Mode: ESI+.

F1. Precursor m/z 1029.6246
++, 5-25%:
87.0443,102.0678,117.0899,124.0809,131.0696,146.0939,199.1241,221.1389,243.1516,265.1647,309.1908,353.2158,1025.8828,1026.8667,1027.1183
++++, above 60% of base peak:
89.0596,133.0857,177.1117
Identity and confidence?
Fragments with one fitting formula: 131.0696 C6H11O3+, 89.0596 C4H9O2+, 87.0443 C4H7O2+. Commonly read as 89.0596 (polyethylene glycol unit), though other structures fit. RT = 4.5 min

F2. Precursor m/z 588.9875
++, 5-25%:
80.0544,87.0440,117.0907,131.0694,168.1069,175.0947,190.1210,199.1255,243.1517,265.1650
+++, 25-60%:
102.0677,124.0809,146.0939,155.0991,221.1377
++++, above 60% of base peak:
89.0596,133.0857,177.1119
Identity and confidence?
Fragments with one fitting formula: 117.0907 C6H13O2+, 89.0596 C4H9O2+, 87.0440 C4H7O2+. Commonly read as 89.0596 (polyethylene glycol unit), though other structures fit. RT = 4.5 min

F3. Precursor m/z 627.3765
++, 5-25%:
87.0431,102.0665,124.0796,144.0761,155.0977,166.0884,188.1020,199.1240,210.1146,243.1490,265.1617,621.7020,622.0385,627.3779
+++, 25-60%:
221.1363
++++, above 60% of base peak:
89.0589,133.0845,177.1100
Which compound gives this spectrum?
Fragments with one fitting formula: 144.0761 C5H10N3O2+. RT = 3.9 min

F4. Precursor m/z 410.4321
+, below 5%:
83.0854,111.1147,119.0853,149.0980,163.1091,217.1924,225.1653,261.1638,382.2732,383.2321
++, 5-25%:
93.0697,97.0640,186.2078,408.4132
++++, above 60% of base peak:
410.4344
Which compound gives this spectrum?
Fragments with one fitting formula: 119.0853 C9H11+, 93.0697 C7H9+, 83.0854 C6H11+. RT = 9.7 min

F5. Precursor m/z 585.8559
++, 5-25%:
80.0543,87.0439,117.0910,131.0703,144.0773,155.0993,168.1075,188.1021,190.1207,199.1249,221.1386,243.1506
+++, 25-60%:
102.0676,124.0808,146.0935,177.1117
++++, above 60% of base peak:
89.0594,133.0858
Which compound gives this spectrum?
Fragments with one fitting formula: 131.0703 C6H11O3+, 117.0910 C6H13O2+, 89.0594 C4H9O2+, 87.0439 C4H7O2+. Commonly read as 89.0594 (polyethylene glycol unit), though other structures fit. RT = 4.5 min

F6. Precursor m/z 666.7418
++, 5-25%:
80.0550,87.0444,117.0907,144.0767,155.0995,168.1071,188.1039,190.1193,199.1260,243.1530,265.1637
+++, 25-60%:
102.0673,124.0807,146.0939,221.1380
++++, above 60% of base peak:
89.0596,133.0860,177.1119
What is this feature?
Fragments with one fitting formula: 144.0767 C5H10N3O2+, 117.0907 C6H13O2+, 89.0596 C4H9O2+. Commonly read as 89.0596 (polyethylene glycol unit), though other structures fit. RT = 4.6 min

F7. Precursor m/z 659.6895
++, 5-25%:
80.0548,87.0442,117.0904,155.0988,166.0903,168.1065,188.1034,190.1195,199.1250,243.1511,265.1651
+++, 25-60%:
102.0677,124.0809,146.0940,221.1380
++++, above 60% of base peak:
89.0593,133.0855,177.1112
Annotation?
Fragments with one fitting formula: 117.0904 C6H13O2+, 89.0593 C4H9O2+, 87.0442 C4H7O2+. Commonly read as 89.0593 (polyethylene glycol unit), though other structures fit. RT = 4.5 min

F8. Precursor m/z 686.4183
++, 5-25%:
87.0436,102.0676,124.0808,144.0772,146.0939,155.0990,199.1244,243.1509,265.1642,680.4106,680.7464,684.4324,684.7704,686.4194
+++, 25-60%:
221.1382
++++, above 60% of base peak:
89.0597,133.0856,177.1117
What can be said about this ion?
Fragments with one fitting formula: 89.0597 C4H9O2+, 87.0436 C4H7O2+. Commonly read as 89.0597 (polyethylene glycol unit), though other structures fit. RT = 4.0 min

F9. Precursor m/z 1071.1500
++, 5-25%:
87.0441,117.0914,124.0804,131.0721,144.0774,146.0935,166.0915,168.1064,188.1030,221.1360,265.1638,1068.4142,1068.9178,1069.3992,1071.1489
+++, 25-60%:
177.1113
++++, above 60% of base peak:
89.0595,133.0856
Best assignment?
Fragments with one fitting formula: 89.0595 C4H9O2+, 87.0441 C4H7O2+. Commonly read as 89.0595 (polyethylene glycol unit), though other structures fit. RT = 4.5 min

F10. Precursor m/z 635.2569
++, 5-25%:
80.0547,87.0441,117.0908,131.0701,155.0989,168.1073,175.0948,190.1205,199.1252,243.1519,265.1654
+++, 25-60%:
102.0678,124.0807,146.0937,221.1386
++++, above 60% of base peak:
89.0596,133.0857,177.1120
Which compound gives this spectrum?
Fragments with one fitting formula: 131.0701 C6H11O3+, 117.0908 C6H13O2+, 89.0596 C4H9O2+, 87.0441 C4H7O2+. Commonly read as 89.0596 (polyethylene glycol unit), though other structures fit. RT = 4.5 min

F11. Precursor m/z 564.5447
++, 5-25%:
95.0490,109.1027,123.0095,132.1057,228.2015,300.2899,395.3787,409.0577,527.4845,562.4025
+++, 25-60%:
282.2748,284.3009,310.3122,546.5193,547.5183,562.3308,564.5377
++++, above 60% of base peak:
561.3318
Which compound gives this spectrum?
Precursor loses NH3 to 547.5183. Fragments with one fitting formula: 95.0490 C6H7O+. RT = 9.7 min

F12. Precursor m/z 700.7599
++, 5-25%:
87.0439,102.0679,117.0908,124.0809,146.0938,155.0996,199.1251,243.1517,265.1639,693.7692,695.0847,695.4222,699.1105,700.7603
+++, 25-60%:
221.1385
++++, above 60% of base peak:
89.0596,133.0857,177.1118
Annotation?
Fragments with one fitting formula: 117.0908 C6H13O2+, 89.0596 C4H9O2+, 87.0439 C4H7O2+. Commonly read as 89.0596 (polyethylene glycol unit), though other structures fit. RT = 4.0 min

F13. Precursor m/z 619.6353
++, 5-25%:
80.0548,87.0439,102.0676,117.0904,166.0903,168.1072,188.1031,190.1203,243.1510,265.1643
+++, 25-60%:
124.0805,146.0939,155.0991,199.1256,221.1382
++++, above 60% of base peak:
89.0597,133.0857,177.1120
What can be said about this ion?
Fragments with one fitting formula: 117.0904 C6H13O2+, 89.0597 C4H9O2+, 87.0439 C4H7O2+. Commonly read as 89.0597 (polyethylene glycol unit), though other structures fit. RT = 4.1 min

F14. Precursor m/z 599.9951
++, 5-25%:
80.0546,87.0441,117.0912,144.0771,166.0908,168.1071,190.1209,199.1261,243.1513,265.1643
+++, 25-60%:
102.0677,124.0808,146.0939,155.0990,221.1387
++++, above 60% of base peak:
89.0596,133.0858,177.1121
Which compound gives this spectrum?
Fragments with one fitting formula: 117.0912 C6H13O2+, 89.0596 C4H9O2+, 87.0441 C4H7O2+. Commonly read as 89.0596 (polyethylene glycol unit), though other structures fit. RT = 4.5 min

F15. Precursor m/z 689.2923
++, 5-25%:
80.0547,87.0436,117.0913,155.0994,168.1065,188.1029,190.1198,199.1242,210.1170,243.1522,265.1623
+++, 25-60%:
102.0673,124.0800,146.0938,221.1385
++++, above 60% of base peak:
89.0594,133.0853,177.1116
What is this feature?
Fragments with one fitting formula: 117.0913 C6H13O2+, 89.0594 C4H9O2+, 87.0436 C4H7O2+. Commonly read as 89.0594 (polyethylene glycol unit), though other structures fit. RT = 4.6 min

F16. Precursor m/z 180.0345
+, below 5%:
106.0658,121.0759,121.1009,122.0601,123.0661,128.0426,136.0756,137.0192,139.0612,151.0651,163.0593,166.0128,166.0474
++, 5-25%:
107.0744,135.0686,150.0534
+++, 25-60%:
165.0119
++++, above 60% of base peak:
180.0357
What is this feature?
Unknown. RT = 2.8 min

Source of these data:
Sample origin: Homo sapiens
Mass spectrometer: maXis
Study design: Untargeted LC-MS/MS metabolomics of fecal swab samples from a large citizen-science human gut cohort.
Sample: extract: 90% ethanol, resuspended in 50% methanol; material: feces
Dataset: AmericanGut3K dataset
Tags: Fecal
MassIVE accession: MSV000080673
